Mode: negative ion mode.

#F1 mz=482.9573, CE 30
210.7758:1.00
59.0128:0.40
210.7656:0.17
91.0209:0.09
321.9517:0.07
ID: Reads as inorganic or metal-containing ion. Confidence 0.80. The spectrum may be mixed. Elutes at 758 s.

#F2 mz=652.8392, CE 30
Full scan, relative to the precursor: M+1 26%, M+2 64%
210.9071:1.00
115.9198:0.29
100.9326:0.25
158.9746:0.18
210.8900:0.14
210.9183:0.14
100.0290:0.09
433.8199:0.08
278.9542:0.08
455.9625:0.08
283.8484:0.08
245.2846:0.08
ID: Reads as inorganic or metal-containing ion. Confidence 0.65. Elutes at 752 s.

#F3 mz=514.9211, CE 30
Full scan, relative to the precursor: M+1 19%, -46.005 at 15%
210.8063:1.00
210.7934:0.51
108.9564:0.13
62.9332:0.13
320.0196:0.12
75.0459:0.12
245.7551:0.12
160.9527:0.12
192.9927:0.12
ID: Reads as inorganic or metal-containing ion. Confidence 0.65. Elutes at 758 s.

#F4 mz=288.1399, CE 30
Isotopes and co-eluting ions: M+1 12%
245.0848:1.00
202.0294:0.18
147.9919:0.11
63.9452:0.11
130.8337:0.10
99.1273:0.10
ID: Tentative formulas, best first: C20H18NO- (score 0.84, explains 53%). Top candidate: [M-H]- of C20H19NO. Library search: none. Elutes at 760 s.

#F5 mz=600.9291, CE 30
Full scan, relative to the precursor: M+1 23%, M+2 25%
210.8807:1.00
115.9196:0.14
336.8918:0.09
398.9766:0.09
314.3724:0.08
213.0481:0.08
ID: Reads as inorganic or metal-containing ion. Confidence 0.65. Elutes at 743 s.

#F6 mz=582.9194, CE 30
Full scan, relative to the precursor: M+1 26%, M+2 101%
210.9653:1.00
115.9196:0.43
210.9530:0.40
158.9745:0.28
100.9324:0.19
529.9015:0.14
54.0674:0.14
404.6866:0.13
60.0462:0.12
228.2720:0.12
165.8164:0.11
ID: Reads as inorganic or metal-containing ion. Confidence 0.65. Elutes at 745 s.

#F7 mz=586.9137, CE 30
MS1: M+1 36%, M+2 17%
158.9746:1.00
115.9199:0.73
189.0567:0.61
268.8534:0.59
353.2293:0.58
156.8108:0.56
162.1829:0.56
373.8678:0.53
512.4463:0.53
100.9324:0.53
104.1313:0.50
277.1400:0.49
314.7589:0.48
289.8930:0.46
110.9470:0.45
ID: Reads as inorganic or metal-containing ion. Confidence 0.65. Elutes at 744 s.

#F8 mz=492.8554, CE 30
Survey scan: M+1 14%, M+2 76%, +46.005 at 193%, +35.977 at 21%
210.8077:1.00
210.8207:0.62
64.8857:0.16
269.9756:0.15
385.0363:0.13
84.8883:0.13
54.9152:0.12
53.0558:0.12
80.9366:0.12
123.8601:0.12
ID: Reads as inorganic or metal-containing ion. Confidence 0.65. Elutes at 755 s.

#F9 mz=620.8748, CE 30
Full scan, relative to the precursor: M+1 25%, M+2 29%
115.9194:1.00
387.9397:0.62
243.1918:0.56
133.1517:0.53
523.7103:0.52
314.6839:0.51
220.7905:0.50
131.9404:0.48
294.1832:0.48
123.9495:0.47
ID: Reads as inorganic or metal-containing ion. Confidence 0.65. Elutes at 757 s.

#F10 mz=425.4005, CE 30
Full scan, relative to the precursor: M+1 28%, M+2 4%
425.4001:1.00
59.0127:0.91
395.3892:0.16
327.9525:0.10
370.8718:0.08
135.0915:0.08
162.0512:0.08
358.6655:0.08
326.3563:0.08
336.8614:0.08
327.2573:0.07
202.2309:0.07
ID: The ion is C27H53O3-. A better scan would help confirm this. Elutes at 741 s.

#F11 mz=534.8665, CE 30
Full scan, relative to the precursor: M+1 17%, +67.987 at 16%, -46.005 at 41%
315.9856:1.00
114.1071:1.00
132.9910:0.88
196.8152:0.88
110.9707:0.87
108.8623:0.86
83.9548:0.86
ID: Reads as inorganic or metal-containing ion. Confidence 0.65. Elutes at 762 s.

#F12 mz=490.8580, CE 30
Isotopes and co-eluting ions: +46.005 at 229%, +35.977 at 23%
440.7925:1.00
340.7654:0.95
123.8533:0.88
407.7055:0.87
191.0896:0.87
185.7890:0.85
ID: Reads as inorganic or metal-containing ion. Confidence 0.65. Elutes at 762 s.

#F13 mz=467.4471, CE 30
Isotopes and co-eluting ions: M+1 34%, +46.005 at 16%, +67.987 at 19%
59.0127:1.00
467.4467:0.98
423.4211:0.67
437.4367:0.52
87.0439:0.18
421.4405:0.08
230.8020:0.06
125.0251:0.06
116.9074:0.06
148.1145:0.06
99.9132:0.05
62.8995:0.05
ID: The ion is C30H59O3-. Likely class: Fatty Acyls. Confidence 0.99. Elutes at 752 s.
Fragment ions: 421.4405 C29H57O-; 423.4211 C28H55O2-; 437.4367 C29H57O2-; 467.4467 precursor

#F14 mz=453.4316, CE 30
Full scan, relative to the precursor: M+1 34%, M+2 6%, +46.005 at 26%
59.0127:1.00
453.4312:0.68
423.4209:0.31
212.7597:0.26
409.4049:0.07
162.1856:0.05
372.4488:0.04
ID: The ion is C29H57O3-. Elutes at 747 s.

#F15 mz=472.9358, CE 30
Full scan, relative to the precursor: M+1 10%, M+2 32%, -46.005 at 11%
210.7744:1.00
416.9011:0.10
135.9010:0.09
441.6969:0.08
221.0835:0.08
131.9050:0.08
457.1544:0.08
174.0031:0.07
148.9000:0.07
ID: Reads as inorganic or metal-containing ion. Confidence 0.65. Elutes at 761 s.

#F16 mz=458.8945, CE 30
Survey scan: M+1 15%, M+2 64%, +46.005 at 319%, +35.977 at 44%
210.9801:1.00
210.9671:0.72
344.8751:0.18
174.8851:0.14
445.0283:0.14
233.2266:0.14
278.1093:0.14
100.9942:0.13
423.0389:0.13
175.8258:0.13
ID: Reads as inorganic or metal-containing ion. Confidence 0.65. Elutes at 745 s.

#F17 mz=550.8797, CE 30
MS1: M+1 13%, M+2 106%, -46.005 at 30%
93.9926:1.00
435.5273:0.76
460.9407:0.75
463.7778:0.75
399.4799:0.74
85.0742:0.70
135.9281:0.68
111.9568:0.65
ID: Reads as inorganic or metal-containing ion. Confidence 0.65. Elutes at 756 s.

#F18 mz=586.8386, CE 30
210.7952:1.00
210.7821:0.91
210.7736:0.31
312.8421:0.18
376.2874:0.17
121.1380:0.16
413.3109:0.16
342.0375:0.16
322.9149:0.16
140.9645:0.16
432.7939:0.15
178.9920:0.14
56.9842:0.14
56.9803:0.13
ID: Reads as inorganic or metal-containing ion. Confidence 0.65. The spectrum may be mixed. Elutes at 759 s.

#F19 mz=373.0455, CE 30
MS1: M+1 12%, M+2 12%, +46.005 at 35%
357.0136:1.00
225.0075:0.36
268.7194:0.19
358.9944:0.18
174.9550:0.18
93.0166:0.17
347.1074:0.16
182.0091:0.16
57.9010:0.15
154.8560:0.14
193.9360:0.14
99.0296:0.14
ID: Tentative formulas, best first: C12H13N4O8S- (score 0.12, explains 43%). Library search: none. Elutes at 761 s.

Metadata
Acquired on: Thermo Q Exactive HF-X Orbitrap
Method: reversed phase C30, polarity switching
Run type: pooled QC
Sample: sec fraction: QC Pool; material: Blood (plasma); sample source: Plasma VLDL Fraction; chromatography: Reversed phase; Thermo Accucore C30 (150 x 2.1 mm, 2.6 µm)
Dataset: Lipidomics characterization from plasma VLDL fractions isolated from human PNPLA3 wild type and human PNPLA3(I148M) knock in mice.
